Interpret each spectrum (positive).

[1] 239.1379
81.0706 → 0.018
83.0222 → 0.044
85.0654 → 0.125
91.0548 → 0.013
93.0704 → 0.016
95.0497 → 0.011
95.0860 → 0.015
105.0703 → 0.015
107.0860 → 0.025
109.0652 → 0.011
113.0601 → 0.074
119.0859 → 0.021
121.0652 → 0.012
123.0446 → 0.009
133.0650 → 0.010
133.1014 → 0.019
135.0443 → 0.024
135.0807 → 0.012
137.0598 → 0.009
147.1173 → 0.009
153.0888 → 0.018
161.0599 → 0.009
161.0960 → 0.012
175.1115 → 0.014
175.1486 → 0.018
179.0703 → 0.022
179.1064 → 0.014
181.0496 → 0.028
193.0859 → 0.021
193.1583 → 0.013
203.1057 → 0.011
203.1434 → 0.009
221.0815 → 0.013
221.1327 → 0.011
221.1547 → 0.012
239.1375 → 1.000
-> Ion formula probably C10H20N2NaO3+. This ion alone may not settle the call. RT = 233 s.
Fragment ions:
81.0706 = C6H9+ loss of C4H11N2NaO3
85.0654 = C5H9O+ loss of C5H11N2NaO2
91.0548 = C7H7+ loss of C3H13N2NaO3
93.0704 = C7H9+ loss of C3H11N2NaO3
95.0497 = C6H7O+ loss of C4H13N2NaO2
95.0860 = C7H11+ loss of C3H9N2NaO3
105.0703 = C8H9+ loss of C2H11N2NaO3
107.0860 = C8H11+ loss of C2H9N2NaO3
109.0652 = C7H9O+ loss of C3H11N2NaO2
113.0601 = C6H9O2+ loss of C4H11N2NaO
119.0859 = C9H11+ loss of CH9N2NaO3
121.0652 = C8H9O+ loss of C2H11N2NaO2
123.0446 = C7H7O2+ loss of C3H13N2NaO
133.0650 = C9H9O+ loss of CH11N2NaO2
135.0807 = C9H11O+ loss of CH9N2NaO2
137.0598 = C8H9O2+ loss of C2H11N2NaO
153.0888 = C7H14NaO2+ loss of C3H6N2O
239.1375 = precursor

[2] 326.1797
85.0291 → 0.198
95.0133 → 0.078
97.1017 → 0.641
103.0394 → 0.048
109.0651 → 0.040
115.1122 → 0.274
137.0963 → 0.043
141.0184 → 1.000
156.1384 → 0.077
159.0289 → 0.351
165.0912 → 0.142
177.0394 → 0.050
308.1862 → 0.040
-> Fragments with one fitting formula: 156.1384 C9H18NO+, 115.1122 C7H15O+, 97.1017 C7H13+, 95.0133 C5H3O2+, 85.0291 C4H5O2+. No confident formula. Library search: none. RT = 233 s

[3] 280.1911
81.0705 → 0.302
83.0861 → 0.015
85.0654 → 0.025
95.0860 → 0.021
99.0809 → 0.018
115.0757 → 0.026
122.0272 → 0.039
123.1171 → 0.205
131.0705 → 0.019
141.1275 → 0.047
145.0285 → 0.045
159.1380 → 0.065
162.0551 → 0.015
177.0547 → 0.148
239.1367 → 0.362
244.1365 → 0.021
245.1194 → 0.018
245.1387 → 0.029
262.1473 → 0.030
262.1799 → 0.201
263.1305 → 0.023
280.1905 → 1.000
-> The ion is C16H26NO3+. RT = 236 s.
Fragment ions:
81.0705 = C6H9+ loss of C10H17NO3
83.0861 = C6H11+ loss of C10H15NO3
85.0654 = C5H9O+ loss of C11H17NO2
95.0860 = C7H11+ loss of C9H15NO3
99.0809 = C6H11O+ loss of C10H15NO2
115.0757 = C6H11O2+ loss of C10H15NO
123.1171 = C9H15+ loss of C7H11NO3
131.0705 = C6H11O3+ loss of C10H15N
141.1275 = C9H17O+ loss of C7H9NO2
145.0285 = C9H5O2+ loss of C7H21NO
159.1380 = C9H19O2+ loss of C7H7NO
262.1799 = C16H24NO2+ loss of H2O
280.1905 = precursor

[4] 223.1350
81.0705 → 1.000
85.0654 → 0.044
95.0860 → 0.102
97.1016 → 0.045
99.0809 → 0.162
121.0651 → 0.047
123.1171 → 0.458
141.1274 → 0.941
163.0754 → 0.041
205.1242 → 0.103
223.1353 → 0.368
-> Losses from the precursor: H2O to 205.1242. Fragments with one fitting formula: 123.1171 C9H15+, 99.0809 C6H11O+, 95.0860 C7H11+, 81.0705 C6H9+. No confident formula. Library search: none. RT = 239 s

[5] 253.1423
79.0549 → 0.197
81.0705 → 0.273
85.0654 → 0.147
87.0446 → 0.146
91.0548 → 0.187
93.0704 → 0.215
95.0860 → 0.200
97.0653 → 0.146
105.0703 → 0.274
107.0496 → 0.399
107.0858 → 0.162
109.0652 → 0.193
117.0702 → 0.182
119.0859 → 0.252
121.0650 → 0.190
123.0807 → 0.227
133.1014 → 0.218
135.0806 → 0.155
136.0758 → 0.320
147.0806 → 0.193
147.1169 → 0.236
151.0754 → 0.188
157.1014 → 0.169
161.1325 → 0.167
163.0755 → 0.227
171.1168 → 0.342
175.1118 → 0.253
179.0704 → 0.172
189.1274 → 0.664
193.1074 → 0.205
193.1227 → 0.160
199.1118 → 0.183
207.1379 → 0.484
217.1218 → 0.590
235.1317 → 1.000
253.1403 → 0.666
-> Losses from the precursor: H2O to 235.1317, 2 H2O to 217.1218, CH2O2 to 207.1379, CH2O2 + H2O to 189.1274. Fragments with one fitting formula: 161.1325 C12H17+, 147.1169 C11H15+, 135.0806 C9H11O+, 133.1014 C10H13+, 123.0807 C8H11O+, 121.0650 C8H9O+, 119.0859 C9H11+, 117.0702 C9H9+, 109.0652 C7H9O+, 107.0858 C8H11+, 107.0496 C7H7O+, 105.0703 C8H9+, 97.0653 C6H9O+, 95.0860 C7H11+, 93.0704 C7H9+, 91.0548 C7H7+, 87.0446 C4H7O2+, 85.0654 C5H9O+, 81.0705 C6H9+, 79.0549 C6H7+. Often a marker: 91.0548 (benzyl or tropylium); isomers are possible. No confident formula. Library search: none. RT = 232 s

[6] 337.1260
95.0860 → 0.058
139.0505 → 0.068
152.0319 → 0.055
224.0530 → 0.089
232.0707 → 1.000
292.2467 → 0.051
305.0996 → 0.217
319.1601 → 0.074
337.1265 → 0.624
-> C15H22NaO7+; most likely C15H22O7 as [M+Na]+. No structure assigned. RT = 232 s.
Fragment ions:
95.0860 = C7H11+
232.0707 = C11H13NaO4+•
305.0996 = C14H18NaO6+ loss of CH4O
337.1265 = precursor
Structure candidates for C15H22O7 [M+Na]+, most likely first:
0.18 COc1cc(C=CCO)cc(OC)c1OC(CO)C(O)CO (in silico)
0.82 none of these

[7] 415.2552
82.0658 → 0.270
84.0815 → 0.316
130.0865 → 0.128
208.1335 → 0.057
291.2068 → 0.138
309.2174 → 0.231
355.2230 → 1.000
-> Ion formula probably C19H35N4O6+. RT = 238 s.
Fragment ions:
82.0658 = C5H8N+
84.0815 = C5H10N+
130.0865 = C6H12NO2+
208.1335 = C12H18NO2+
291.2068 = C17H27N2O2+ loss of C2H8N2O4
309.2174 = C17H29N2O3+ loss of C2H6N2O3
355.2230 = C18H31N2O5+ loss of CH4N2O

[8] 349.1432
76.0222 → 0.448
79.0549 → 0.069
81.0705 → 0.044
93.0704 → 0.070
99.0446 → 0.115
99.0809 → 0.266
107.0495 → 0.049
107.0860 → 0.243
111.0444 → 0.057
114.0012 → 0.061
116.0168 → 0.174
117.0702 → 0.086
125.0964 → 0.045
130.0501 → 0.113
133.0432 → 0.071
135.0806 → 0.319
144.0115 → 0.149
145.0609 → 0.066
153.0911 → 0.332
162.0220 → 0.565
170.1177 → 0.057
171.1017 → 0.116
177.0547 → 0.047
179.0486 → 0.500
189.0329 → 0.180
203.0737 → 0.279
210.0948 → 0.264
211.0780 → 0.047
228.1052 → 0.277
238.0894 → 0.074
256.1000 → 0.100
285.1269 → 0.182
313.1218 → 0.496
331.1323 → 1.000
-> C14H25N2O6S+; most likely C14H24N2O6S as [M+H]+. No structure assigned. Class: Carboxylic acids and derivatives. RT = 253 s.
Fragment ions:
76.0222 = C2H6NS+
79.0549 = C6H7+
81.0705 = C6H9+
93.0704 = C7H9+
99.0446 = C5H7O2+
99.0809 = C6H11O+
107.0495 = C7H7O+
107.0860 = C8H11+
111.0444 = C6H7O2+
114.0012 = C4H4NOS+
116.0168 = C4H6NOS+
117.0702 = C9H9+
125.0964 = C8H13O+
130.0501 = C5H8NO3+
133.0432 = C4H9N2OS+
135.0806 = C9H11O+
144.0115 = C5H6NO2S+
145.0609 = C5H9N2O3+
153.0911 = C9H13O2+ loss of C5H12N2O4S
162.0220 = C5H8NO3S+ loss of C9H17NO3
170.1177 = C9H16NO2+ loss of C5H9NO4S
171.1017 = C9H15O3+ loss of C5H10N2O3S
177.0547 = C10H9O3+ loss of C4H16N2O3S
203.0737 = C9H15O3S+ loss of C5H10N2O3
210.0948 = C11H16NOS+ loss of C3H9NO5
228.1052 = C11H18NO2S+ loss of C3H7NO4
238.0894 = C12H16NO2S+ loss of C2H9NO4
256.1000 = C12H18NO3S+ loss of C2H7NO3
285.1269 = C13H21N2O3S+ loss of CH2O2 + H2O
313.1218 = C14H21N2O4S+ loss of 2 H2O
331.1323 = C14H23N2O5S+ loss of H2O
Structure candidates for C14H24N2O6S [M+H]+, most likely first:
0.10 CCCCCC(=O)C(CC(=O)O)SCC(N)C(=O)NCC(=O)O (in silico)
0.90 none of these

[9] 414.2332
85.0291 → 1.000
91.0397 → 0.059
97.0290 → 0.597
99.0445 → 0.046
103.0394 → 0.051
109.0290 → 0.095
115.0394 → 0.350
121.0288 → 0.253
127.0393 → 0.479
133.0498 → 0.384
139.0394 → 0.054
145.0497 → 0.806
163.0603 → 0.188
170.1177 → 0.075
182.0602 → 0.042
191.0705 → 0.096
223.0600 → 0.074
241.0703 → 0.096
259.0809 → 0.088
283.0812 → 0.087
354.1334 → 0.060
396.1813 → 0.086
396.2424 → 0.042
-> [M+NH4]+ of C17H32O10; a weak lead is hexyl 6-O-pentopyranosylhexopyranoside, CCCCCCOC1OC(COC2OCC(O)C(O)C2O)C(O)C(O)C1O or something close to it. Class: Fatty Acyls. RT = 250 s.
Fragment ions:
85.0291 = C4H5O2+
91.0397 = C3H7O3+
97.0290 = C5H5O2+
99.0445 = C5H7O2+
103.0394 = C4H7O3+
109.0290 = C6H5O2+
115.0394 = C5H7O3+
121.0288 = C7H5O2+
127.0393 = C6H7O3+
133.0498 = C5H9O4+
139.0394 = C7H7O3+
145.0497 = C6H9O4+
163.0603 = C6H11O5+
170.1177 = C9H16NO2+
182.0602 = C12H8NO+
191.0705 = C11H11O3+
223.0600 = C11H11O5+ loss of C6H25NO5
Structure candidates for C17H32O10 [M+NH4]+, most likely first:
0.42 hexyl 6-O-pentopyranosylhexopyranoside, CCCCCCOC1OC(COC2OCC(O)C(O)C2O)C(O)C(O)C1O
0.09 1-Hexanol arabinosylglucoside, CCCCCCOC1OC(COC2OC(CO)C(O)C2O)C(O)C(O)C1O
0.49 none of these

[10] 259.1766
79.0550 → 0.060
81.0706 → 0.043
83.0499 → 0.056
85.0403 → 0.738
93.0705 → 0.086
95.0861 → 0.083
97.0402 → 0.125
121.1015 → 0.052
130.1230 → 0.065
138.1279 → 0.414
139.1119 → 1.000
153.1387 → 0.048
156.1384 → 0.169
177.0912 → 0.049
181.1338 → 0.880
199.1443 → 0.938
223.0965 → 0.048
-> Formula candidates: C11H23N4O3+, score 0.64. Top candidate: [M+H]+ of C11H22N4O3. Assuming C11H23N4O3+: fragment formulas: 199.1443 C10H19N2O2+, 181.1338 C10H17N2O+, 156.1384 C9H18NO+, 153.1387 C9H17N2+, 139.1119 C9H15O+, 138.1279 C9H16N+, 130.1230 C7H16NO+, 121.1015 C9H13+, 97.0402 C4H5N2O+, 95.0861 C7H11+, 93.0705 C7H9+, 85.0403 C3H5N2O+, 83.0499 C5H7O+, 81.0706 C6H9+, 79.0550 C6H7+. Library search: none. RT = 237 s

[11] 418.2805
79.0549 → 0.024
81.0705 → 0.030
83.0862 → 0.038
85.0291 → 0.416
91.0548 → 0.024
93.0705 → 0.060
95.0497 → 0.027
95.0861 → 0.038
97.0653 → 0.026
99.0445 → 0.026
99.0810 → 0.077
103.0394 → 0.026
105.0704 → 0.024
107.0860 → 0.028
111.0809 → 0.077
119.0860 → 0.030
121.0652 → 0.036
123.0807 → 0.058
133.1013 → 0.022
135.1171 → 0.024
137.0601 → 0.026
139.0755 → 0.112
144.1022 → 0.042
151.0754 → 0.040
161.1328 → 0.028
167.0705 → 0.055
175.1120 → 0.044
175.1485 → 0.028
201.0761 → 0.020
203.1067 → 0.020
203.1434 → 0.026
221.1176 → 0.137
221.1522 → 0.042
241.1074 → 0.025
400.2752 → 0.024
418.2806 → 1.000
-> Tentatively the lipid CAR 14:1;O3 (C21H39NO7, [M+H]+). RT = 250 s.
Fragment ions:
79.0549 = C6H7+
81.0705 = C6H9+
83.0862 = C6H11+
85.0291 = C4H5O2+
91.0548 = C7H7+
93.0705 = C7H9+
95.0497 = C6H7O+
95.0861 = C7H11+
97.0653 = C6H9O+
99.0445 = C5H7O2+
99.0810 = C6H11O+
103.0394 = C4H7O3+
105.0704 = C8H9+
107.0860 = C8H11+
111.0809 = C7H11O+
119.0860 = C9H11+
121.0652 = C8H9O+
123.0807 = C8H11O+
133.1013 = C10H13+
135.1171 = C10H15+
137.0601 = C8H9O2+
139.0755 = C8H11O2+
144.1022 = C7H14NO2+
151.0754 = C9H11O2+
161.1328 = C12H17+
167.0705 = C9H11O3+
175.1120 = C12H15O+
175.1485 = C13H19+
201.0761 = C9H13O5+
203.1067 = C13H15O2+
203.1434 = C14H19O+
221.1176 = C13H17O3+ loss of C8H23NO4
418.2806 = precursor

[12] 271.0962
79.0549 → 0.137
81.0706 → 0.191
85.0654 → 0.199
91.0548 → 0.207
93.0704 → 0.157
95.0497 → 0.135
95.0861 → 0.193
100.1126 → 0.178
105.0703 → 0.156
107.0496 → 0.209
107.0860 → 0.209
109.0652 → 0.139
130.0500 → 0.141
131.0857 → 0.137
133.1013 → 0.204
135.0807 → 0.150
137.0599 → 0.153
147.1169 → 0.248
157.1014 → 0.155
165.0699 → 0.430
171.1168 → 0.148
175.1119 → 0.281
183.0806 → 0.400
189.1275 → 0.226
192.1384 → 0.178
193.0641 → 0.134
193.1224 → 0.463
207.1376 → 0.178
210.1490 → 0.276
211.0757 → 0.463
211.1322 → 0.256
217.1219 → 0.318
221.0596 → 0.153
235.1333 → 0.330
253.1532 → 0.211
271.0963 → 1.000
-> Ion formula probably C16H15O4+. RT = 248 s.
Fragment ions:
79.0549 = C6H7+ loss of C10H8O4
81.0706 = C6H9+ loss of C10H6O4
85.0654 = C5H9O+ loss of C11H6O3
91.0548 = C7H7+ loss of C9H8O4
93.0704 = C7H9+ loss of C9H6O4
95.0497 = C6H7O+ loss of C10H8O3
105.0703 = C8H9+ loss of C8H6O4
107.0496 = C7H7O+ loss of C9H8O3
107.0860 = C8H11+ loss of C8H4O4
109.0652 = C7H9O+ loss of C9H6O3
131.0857 = C10H11+ loss of C6H4O4
135.0807 = C9H11O+ loss of C7H4O3
137.0599 = C8H9O2+ loss of C8H6O2
157.1014 = C12H13+ loss of C4H2O4
165.0699 = C13H9+ loss of C3H6O4
171.1168 = C13H15+ loss of C3O4
183.0806 = C13H11O+ loss of C3H4O3
211.0757 = C14H11O2+ loss of C2H4O2
221.0596 = C15H9O2+ loss of CH6O2
271.0963 = precursor

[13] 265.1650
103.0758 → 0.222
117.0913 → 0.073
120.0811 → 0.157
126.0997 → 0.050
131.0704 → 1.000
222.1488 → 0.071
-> Fragments with one fitting formula: 131.0704 C6H11O3+, 120.0811 C8H10N+, 117.0913 C6H13O2+, 103.0758 C5H11O2+. Often a marker: 120.0811 (phenylalanine immonium); isomers are possible. Formula candidates: C12H25O6+, score 0.49. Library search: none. RT = 246 s

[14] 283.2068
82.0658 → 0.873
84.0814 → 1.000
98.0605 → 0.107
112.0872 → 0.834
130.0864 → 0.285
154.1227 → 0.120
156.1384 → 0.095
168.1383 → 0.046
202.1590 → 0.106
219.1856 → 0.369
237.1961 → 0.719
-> Fragments with one fitting formula: 82.0658 C5H8N+. No confident formula. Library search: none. RT = 246 s

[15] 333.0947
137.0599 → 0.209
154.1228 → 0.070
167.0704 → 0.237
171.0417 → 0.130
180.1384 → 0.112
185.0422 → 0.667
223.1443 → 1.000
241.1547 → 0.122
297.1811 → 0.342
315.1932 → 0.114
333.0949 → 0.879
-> The ion is C15H18NaO7+. RT = 251 s

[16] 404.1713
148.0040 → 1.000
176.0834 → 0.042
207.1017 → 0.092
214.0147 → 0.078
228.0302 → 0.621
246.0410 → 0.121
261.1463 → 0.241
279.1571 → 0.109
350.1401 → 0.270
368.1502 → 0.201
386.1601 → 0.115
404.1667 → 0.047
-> Losses from the precursor: 2 H2O to 368.1502, 3 H2O to 350.1401. Formula candidates: C16H31NNaO7S+, score 0.66. Top candidate: [M+Na]+ of C16H31NO7S. Assuming C16H31NNaO7S+: assigned ions: 279.1571 C14H24NaO4+, 246.0410 C7H13NNaO5S+, 228.0302 C7H11NNaO4S+, 207.1017 C12H15O3+. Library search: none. RT = 249 s

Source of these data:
Source: Mus musculus
Mass spectrometer: Q Exactive
Preparation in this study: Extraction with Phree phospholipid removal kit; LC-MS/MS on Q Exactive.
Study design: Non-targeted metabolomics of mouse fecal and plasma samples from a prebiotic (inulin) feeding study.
Extract: Phree phospholipid removal kit
Treatment: inulin prebiotic
Project: Plasma and Fecal Samples
